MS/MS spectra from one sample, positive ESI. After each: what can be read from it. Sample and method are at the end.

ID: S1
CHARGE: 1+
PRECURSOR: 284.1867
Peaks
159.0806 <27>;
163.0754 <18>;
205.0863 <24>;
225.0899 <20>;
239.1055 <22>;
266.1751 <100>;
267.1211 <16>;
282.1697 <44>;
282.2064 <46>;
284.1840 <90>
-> Losses from the precursor: H2O to 266.1751. It comes off at 272 s.

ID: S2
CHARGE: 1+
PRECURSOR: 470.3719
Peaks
209.1652 <13> = C12H21N2O+;
322.2493 <21> = C18H32N3O2+;
373.1277 <7>;
417.1177 <9>;
435.1290 <12>;
435.3329 <38> = C24H43N4O3+ (H2O + NH3 lost);
436.3361 <8>;
437.1463 <10>;
453.3438 <100> = C24H45N4O4+ (NH3 lost);
454.3472 <27>
-> Ion formula probably C24H48N5O4+. It comes off at 264 s.

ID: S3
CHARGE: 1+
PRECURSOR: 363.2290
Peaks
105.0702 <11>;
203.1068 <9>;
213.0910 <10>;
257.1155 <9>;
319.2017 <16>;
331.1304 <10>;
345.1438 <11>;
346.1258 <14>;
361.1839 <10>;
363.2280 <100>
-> Ion formula probably C20H31N2O4+. It comes off at 252 s.

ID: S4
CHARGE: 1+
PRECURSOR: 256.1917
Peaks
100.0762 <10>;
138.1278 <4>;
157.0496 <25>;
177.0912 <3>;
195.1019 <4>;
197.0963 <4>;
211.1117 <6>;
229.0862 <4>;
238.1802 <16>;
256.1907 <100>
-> Ion formula probably C14H26NO3+. This scan alone may not settle the call. It comes off at 269 s.

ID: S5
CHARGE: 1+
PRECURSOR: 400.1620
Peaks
117.0550 <69> = C5H9O3+;
231.0863 <80> = C10H15O6+;
243.1017 <51> = C15H15O3+;
319.1171 <55> = C17H19O6+ (CH7NO3 lost);
337.1266 <57>;
347.1132 <57> = C18H19O7+ (2 H2O + NH3 lost);
363.1429 <58>;
365.1229 <100> = C18H21O8+ (H2O + NH3 lost);
365.1602 <50>;
383.1319 <79>
-> Ion formula probably C18H26NO9+. It comes off at 271 s.

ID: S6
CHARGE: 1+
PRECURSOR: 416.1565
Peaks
89.0602 <22> = C4H9O2+;
123.1169 <21> = C9H15+;
202.1075 <100> = C9H16NO4+;
231.1022 <22> = C14H15O3+;
335.1117 <24>;
353.1221 <22>;
363.1055 <21>;
381.1176 <50> = C18H21O9+ (H2O + NH3 lost);
381.1548 <27>;
399.1269 <20>
-> Ion formula probably C18H26NO10+. This scan alone may not settle the call. It comes off at 253 s.

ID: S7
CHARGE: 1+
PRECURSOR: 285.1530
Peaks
61.0114 <5> = C2H5S+;
119.0858 <10> = C9H11+;
195.1382 <3> = C12H19O2+ (C3H6OS lost);
197.0961 <3>;
225.0909 <3>;
225.1309 <10> = C13H21OS+ (C2H4O2 lost);
239.1064 <3>;
241.1220 <3>;
283.1649 <6>;
285.1514 <100> = C15H25O3S+ (precursor)
-> Ion formula probably C15H25O3S+. It comes off at 252 s.

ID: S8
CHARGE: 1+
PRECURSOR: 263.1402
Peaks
127.0757 <7> = C7H11O2+;
152.0708 <9> = C8H10NO2+;
159.0807 <6> = C11H11O+;
203.1066 <7> = C13H15O2+ (CH4N2O lost);
217.0859 <7> = C13H13O3+ (CH6N2 lost);
229.1338 <10>;
261.1237 <11>;
261.1478 <7>;
261.1600 <15>;
263.1395 <100> = C14H19N2O3+ (precursor)
-> Ion formula probably C14H19N2O3+. Another ion of the same compound would help confirm this. It comes off at 261 s.

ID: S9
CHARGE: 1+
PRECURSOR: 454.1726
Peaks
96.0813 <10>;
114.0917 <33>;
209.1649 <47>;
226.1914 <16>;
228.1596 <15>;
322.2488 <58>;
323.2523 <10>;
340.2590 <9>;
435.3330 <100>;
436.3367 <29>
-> By mass alone: 96.0813 C6H10N+. It comes off at 265 s.

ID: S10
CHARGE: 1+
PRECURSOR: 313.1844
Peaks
59.0499 <14> = C3H7O+;
101.0602 <5> = C5H9O2+;
117.0549 <100> = C5H9O3+;
157.0320 <5> = C7H9O2S+;
161.0810 <5>;
294.1338 <5>;
295.1170 <6>;
295.1368 <5>;
295.1723 <8> = C17H27O2S+ (H2O lost);
313.1823 <25> = C17H29O3S+ (precursor)
-> Ion formula probably C17H29O3S+. It comes off at 279 s.

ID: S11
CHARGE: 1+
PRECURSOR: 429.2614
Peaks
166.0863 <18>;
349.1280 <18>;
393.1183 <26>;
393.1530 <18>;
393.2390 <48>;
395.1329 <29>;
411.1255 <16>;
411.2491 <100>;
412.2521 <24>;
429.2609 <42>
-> Ion formula probably C21H37N2O7+. It comes off at 257 s.

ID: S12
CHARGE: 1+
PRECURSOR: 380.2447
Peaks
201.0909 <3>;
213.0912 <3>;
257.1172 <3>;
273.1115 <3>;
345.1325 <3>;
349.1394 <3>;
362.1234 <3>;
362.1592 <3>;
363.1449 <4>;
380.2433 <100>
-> Ion formula probably C21H34NO5+. It comes off at 275 s.

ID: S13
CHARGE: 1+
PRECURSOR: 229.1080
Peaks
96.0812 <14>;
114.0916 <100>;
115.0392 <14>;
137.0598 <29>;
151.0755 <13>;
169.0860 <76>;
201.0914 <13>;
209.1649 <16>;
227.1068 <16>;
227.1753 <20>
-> C11H17O5+; most likely C11H16O5 as [M+H]+. No structure assigned. It comes off at 263 s.

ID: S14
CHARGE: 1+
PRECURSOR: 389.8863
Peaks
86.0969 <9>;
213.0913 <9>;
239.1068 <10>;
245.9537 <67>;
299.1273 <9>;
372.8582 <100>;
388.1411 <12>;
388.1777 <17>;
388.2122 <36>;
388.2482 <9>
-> Losses from the precursor: NH3 to 372.8582. By mass alone: 86.0969 C5H12N+. It comes off at 258 s.

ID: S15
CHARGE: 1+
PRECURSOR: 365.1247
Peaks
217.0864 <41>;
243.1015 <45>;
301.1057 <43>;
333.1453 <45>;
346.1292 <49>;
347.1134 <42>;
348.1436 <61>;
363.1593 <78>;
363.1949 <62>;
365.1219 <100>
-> C18H21O8+; most likely C18H20O8 as [M+H]+. No structure assigned. It comes off at 263 s.

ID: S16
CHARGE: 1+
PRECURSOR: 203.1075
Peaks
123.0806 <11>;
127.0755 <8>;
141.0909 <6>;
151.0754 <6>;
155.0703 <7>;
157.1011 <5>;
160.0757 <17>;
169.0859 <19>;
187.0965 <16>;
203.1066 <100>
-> Ion formula probably C13H15O2+. The call may need more than this one scan. It comes off at 251 s.

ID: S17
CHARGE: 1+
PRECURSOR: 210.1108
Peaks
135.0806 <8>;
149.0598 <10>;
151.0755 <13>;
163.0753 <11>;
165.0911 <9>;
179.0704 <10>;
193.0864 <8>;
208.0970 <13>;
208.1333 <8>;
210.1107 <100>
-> Composition C9H17NNaO3+; not identified further. Another ion of the same compound would help confirm this. It comes off at 252 s.

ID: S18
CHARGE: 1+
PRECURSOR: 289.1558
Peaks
86.0970 <7> = C5H12N+;
146.1176 <7> = C7H16NO2+;
173.0964 <4> = C12H13O+;
201.0912 <4> = C13H13O2+ (C3H8N2O lost);
229.0860 <4> = C14H13O3+ (C2H8N2 lost);
239.0915 <5>;
243.1015 <4> = C15H15O3+ (CH6N2 lost);
257.1285 <40> = C15H17N2O2+ (CH4O lost);
258.1316 <6>;
289.1552 <100> = C16H21N2O3+ (precursor)
-> Tentatively COC(=O)c1ccc(C)cc1C1=NC(C)(C(C)C)C(=O)N1 (C16H20N2O3, [M+H]+). It comes off at 275 s.
Candidates for C16H20N2O3 [M+H]+, with the chance of each: COC(=O)c1ccc(C)cc1C1=NC(C)(C(C)C)C(=O)N1, p=56%; Imazamethabenz methyl (meta), COC(=O)c1cc(C)ccc1C1=NC(C)(C(C)C)C(=O)N1, p=13%; none of these, p=31%

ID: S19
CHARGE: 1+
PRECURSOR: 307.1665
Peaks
201.0913 <7> = C13H13O2+;
247.1072 <9> = C13H15N2O3+ (C3H8O lost);
262.1068 <8> = C14H16NO4+ (C2H7N lost);
275.1390 <22> = C15H19N2O3+ (CH4O lost);
276.1218 <12>;
289.1550 <42> = C16H21N2O3+ (H2O lost);
290.1025 <7>;
290.1374 <7>;
290.1565 <7>;
307.1652 <100> = C16H23N2O4+ (precursor)
-> Ion formula probably C16H23N2O4+. It comes off at 253 s.

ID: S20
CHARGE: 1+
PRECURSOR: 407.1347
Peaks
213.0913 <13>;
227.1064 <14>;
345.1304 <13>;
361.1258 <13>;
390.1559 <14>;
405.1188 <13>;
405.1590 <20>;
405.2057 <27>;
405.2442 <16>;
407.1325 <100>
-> Ion formula probably C20H23O9+. It comes off at 273 s.

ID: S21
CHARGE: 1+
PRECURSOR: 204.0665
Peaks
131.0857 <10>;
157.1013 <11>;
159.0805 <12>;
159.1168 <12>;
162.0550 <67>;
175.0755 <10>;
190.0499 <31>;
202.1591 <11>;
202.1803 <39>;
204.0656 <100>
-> C11H10NO3+; most likely C11H9NO3 as [M+H]+. No structure assigned. It comes off at 260 s.

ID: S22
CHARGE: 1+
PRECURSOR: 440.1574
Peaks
315.1208 <27>;
329.0987 <27>;
405.1201 <42> = C20H21O9+ (H2O + NH3 lost);
405.1506 <42>;
407.1360 <36>;
422.1447 <35> = C20H24NO9+ (H2O lost);
423.1300 <34> = C20H23O10+ (NH3 lost);
438.2059 <100>;
438.2475 <31>;
440.1537 <37> = C20H26NO10+ (precursor)
-> Ion formula probably C20H26NO10+. It comes off at 270 s.

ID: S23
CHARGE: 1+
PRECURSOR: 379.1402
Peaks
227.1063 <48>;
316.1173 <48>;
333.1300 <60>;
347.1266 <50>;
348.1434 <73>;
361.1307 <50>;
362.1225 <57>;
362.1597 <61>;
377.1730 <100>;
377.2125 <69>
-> C19H23O8+; most likely C19H22O8 as [M+H]+. No structure assigned. It comes off at 264 s.

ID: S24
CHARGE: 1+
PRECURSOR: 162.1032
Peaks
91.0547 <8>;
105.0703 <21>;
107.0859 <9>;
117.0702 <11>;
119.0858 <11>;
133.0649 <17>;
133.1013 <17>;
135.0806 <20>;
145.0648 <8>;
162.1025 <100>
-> Ion formula probably C9H12N3+. The call may need more than this one scan. It comes off at 268 s.

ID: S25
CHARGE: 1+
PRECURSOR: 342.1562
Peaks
130.0864 <39>;
182.0497 <43>;
208.0288 <65>;
279.1227 <34> = C15H19O5+ (CH5NO2 lost);
307.1174 <50> = C16H19O6+ (H2O + NH3 lost);
324.1442 <33> = C16H22NO6+ (H2O lost);
325.1276 <52> = C16H21O7+ (NH3 lost);
340.1760 <48>;
340.2112 <100>;
340.2490 <33>
-> Ion formula probably C16H24NO7+. It comes off at 267 s.

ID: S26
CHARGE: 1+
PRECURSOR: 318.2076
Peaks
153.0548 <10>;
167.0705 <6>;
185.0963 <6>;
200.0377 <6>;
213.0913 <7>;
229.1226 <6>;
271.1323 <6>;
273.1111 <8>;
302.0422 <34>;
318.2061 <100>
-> C19H28NO3+; most likely C19H24O3 as [M+NH4]+. No structure assigned. It comes off at 275 s.

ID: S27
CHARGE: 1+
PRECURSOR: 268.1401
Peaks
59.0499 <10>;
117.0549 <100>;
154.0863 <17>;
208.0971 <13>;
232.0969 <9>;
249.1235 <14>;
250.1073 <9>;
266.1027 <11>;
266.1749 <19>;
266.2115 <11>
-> Formula candidates: C10H22NO7+ (33% of fragment height). By mass alone: 117.0549 C5H9O3+, 59.0499 C3H7O+. It comes off at 258 s.

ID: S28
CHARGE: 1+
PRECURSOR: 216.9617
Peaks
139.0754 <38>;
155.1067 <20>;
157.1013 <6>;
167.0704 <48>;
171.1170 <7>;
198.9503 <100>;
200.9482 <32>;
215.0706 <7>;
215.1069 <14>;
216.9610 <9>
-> Ion formula probably C6H6BrN2O2+. Much of the strong signal is not assigned to this ion. It comes off at 278 s.

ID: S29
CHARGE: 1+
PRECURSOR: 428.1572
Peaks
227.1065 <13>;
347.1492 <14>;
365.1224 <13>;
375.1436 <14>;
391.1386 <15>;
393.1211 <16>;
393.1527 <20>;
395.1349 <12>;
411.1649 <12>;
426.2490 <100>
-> Ion formula probably C19H26NO10+. It comes off at 280 s.

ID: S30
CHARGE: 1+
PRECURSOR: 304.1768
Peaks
114.0917 <100> = C6H12NO+;
200.1283 <26> = C10H18NO3+;
215.1070 <9> = C14H15O2+ (H11NO4 lost);
218.1388 <16> = C10H20NO4+ (C4H6O2 lost);
257.1164 <10>;
273.0874 <9>;
286.1650 <34> = C14H24NO5+ (H2O lost);
302.1752 <14>;
302.2116 <11>;
304.1743 <15> = C14H26NO6+ (precursor)
-> Ion formula probably C14H26NO6+. It comes off at 261 s.

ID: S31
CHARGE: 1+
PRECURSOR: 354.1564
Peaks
201.0909 <28> = C13H13O2+;
231.1014 <27> = C14H15O3+;
319.1161 <27>;
336.1072 <30>;
336.1434 <43>;
337.1253 <39>;
352.1372 <27>;
352.1746 <38>;
352.2120 <100>;
354.1531 <68> = C17H24NO7+ (precursor)
-> Ion formula probably C17H24NO7+. It comes off at 259 s.

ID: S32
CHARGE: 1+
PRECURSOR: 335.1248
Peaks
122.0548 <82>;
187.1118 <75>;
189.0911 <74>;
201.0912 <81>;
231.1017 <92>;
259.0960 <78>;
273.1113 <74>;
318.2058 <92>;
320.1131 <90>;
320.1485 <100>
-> Likely calcium adduct ion: CaC10H26NO7Na+. It comes off at 267 s.

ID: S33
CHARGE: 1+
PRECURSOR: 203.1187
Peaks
131.0857 <4> = C10H11+ (C2H4N2O lost);
143.0857 <4> = C11H11+ (CH4N2O lost);
157.1013 <6>;
159.0806 <5> = C11H11O+ (CH4N2 lost);
159.1169 <4>;
175.0756 <5>;
175.1117 <4>;
201.0915 <5>;
201.1279 <4>;
203.1177 <100> = C12H15N2O+ (precursor)
-> Composition C12H15N2O+; not identified further. It comes off at 264 s.

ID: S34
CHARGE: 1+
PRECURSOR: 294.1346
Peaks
124.0759 <13> = C7H10NO+;
161.0961 <9> = C11H13O+;
234.1125 <10> = C13H16NO3+ (C2H4O2 lost);
248.1277 <16> = C14H18NO3+ (CH2O2 lost);
262.1071 <30> = C14H16NO4+ (CH4O lost);
275.1407 <9>;
276.1228 <16> = C15H18NO4+ (H2O lost);
292.1538 <19>;
292.1907 <39>;
294.1336 <100> = C15H20NO5+ (precursor)
-> Composition C15H20NO5+; not identified further. It comes off at 253 s.

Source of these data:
Listed for the study as a whole: Synechococcus, environmental samples
MS platform: Q Exactive HF-X
Preparation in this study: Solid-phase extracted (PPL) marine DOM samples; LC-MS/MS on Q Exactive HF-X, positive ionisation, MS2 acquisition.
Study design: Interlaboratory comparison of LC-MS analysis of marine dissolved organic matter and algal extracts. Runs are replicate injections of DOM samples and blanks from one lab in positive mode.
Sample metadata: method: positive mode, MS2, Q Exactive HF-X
Project: DOM Interlab-LCMS 2021 - lab 18
Repository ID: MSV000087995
